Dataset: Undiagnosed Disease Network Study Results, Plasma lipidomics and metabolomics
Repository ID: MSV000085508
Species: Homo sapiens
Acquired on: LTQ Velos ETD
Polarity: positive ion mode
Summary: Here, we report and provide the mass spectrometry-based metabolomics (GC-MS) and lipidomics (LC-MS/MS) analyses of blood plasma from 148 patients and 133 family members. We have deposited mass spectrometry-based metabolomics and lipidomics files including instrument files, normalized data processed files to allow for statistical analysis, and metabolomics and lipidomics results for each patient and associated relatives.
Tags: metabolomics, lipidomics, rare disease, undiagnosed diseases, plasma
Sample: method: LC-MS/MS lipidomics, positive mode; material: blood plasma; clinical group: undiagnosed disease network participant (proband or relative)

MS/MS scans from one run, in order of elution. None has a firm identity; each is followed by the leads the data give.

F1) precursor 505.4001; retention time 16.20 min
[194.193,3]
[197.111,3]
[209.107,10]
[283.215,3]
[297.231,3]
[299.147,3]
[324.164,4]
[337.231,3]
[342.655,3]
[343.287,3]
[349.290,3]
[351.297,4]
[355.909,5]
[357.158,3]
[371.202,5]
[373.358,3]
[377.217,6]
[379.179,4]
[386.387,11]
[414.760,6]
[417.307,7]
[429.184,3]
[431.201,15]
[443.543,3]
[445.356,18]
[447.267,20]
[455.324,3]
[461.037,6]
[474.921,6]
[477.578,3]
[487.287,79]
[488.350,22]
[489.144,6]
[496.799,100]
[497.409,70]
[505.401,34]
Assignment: Best ion formula, uncertain: C30H53N2O4+. A better scan would help confirm this. Some main peaks are unassigned, so the spectrum may be mixed.

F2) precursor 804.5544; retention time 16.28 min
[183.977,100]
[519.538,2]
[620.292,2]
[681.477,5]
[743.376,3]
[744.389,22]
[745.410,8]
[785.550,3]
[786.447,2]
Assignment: Composition C46H79NO8P+; not identified further. Likely class: Glycerophospholipids. A better scan would help confirm this.

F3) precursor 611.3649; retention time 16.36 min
[443.177,12] [C28H28O3P+]
[499.240,100] [C32H36O3P+]
[555.303,24] [C36H44O3P+]
[611.363,2] [C40H52O3P+ (precursor)]
Assignment: Best ion formula, uncertain: C40H52O3P+. Likely class: Benzene and substituted derivatives.
Possible structures for C40H51O3P [M+H]+ (probability): CC(C)(C)c1ccc(OP(Oc2ccc(-c3ccccc3)cc2)Oc2ccc(C(C)(C)C)cc2C(C)(C)C)c(C(C)(C)C)c1 (in silico): 10%; something else: 90%

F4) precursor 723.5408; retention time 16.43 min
[146.982,11] [C2H5NaO4P+]
[500.483,3]
[518.494,3]
[540.476,100]
[664.468,40] [C36H68NNaO6P+]
[723.543,4] [C39H77N2NaO6P+ (precursor)]
Assignment: A weak lead: SM 34:2;O2, C39H77N2O6P, [M+Na]+.

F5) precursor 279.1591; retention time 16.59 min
[149.024,100] [C8H5O3+]
Assignment: Likely formula C16H22O4 ([M+H]+, ion C16H23O4+). Likely class: Benzene and substituted derivatives.
Possible structures for C16H22O4 [M+H]+ (probability): Dibutyl phthalate, CCCCOC(=O)c1ccccc1C(=O)OCCCC: 29%; Diisobutyl phthalate, CC(C)COC(=O)c1ccccc1C(=O)OCC(C)C: 7%; Octyl hydrogen phthalate, CCCCCCCCOC(=O)c1ccccc1C(=O)O: 7%; something else: 57%

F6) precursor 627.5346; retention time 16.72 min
[91.054,19] [C7H7+]
[93.070,11] [C7H9+]
[95.085,30] [C7H11+]
[97.065,3]
[97.101,11] [C7H13+]
[105.070,16] [C8H9+]
[107.085,8] [C8H11+]
[109.101,19] [C8H13+]
[111.117,5] [C8H15+]
[117.070,7] [C9H9+]
[119.086,25] [C9H11+]
[121.101,9] [C9H13+]
[123.081,3]
[123.117,10] [C9H15+]
[129.070,3]
[131.086,9] [C10H11+]
[133.101,19] [C10H13+]
[135.117,5] [C10H15+]
[137.133,5] [C10H17+]
[143.086,3]
[145.101,6] [C11H13+]
[147.117,9] [C11H15+]
[157.101,5] [C12H13+]
[159.117,3]
[161.133,6] [C12H17+]
[171.117,5] [C13H15+]
[175.148,5] [C13H19+]
[185.133,4] [C14H17+]
[203.180,21] [C15H23+]
[267.268,6] [C18H35O+]
[269.226,6] [C20H29+]
[285.279,4]
[339.289,3]
[341.305,100] [C21H41O3+]
[395.316,11] [C24H43O4+]
[627.535,41] [C41H71O4+ (precursor)]
Assignment: Best ion formula, uncertain: C41H71O4+.

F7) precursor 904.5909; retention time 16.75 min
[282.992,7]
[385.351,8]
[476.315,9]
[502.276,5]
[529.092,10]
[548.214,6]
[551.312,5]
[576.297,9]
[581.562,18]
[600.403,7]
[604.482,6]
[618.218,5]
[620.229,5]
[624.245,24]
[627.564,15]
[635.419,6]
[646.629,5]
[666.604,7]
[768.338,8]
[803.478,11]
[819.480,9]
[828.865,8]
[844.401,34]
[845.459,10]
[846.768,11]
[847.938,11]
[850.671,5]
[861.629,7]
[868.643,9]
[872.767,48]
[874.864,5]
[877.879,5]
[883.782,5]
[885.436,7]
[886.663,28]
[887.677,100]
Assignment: Best ion formula, uncertain: C47H87NO13P+. Some main peaks are unassigned, so the spectrum may be mixed.

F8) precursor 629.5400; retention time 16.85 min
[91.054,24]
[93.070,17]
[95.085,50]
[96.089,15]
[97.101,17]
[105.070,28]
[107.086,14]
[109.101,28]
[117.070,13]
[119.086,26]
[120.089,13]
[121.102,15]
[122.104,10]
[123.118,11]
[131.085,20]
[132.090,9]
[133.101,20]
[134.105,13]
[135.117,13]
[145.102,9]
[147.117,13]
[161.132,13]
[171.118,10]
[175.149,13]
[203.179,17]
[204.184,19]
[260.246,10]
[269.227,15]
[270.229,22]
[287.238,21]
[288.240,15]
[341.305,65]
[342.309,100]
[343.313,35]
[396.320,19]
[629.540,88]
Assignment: Best ion formula, uncertain: C41H71O4+. What was isolated is the M+2 isotope of that ion.
